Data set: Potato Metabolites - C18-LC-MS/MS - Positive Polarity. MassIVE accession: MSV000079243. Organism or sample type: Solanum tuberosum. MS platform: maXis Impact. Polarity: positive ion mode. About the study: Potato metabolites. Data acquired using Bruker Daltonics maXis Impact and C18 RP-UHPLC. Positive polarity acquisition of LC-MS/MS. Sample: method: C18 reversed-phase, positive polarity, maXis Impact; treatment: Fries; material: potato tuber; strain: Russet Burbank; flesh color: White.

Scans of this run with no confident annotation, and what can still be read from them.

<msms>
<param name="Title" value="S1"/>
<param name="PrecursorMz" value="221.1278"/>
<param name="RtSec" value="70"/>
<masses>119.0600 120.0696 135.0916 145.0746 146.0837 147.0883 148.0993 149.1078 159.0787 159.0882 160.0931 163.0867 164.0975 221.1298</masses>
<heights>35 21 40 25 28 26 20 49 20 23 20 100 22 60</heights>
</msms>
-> Ranked ion formulas (unconfirmed): C12H17N2O2+ 0.85. Top candidate: [M+H]+ of C12H16N2O2. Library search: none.

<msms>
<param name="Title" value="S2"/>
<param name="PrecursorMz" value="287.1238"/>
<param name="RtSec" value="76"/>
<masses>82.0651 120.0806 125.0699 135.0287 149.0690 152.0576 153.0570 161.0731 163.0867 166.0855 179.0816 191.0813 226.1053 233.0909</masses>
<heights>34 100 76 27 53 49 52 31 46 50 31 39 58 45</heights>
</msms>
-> Precursor loses 3 H2O to 233.0909, C6H10O5 to 125.0699. Main product ions: 125.0699 C6H9N2O+, 120.0806 C8H10N+. C12H19N2O6+; most likely C12H18N2O6 as [M+H]+. No structure assigned. Confidence 0.81.
Ranked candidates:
- Deoxyfructosazine, OCC(O)C(O)Cc1cnc(C(O)C(O)C(O)CO)cn1 as [M+H-H2O]+, p=14%
- COc1ccc(NCC(=O)C(O)C(O)C(O)CO)cn1 as [M+H]+ (in silico), p=3%
- other, p=83%

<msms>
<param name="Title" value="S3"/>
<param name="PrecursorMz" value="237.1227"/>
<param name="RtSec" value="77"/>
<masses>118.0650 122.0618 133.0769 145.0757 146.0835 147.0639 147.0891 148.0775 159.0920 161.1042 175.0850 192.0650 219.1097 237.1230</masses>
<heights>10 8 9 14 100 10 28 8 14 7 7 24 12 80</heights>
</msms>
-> Precursor loses C2H7N to 192.0650. Tentative composition C12H17N2O3+. Confidence 0.65.
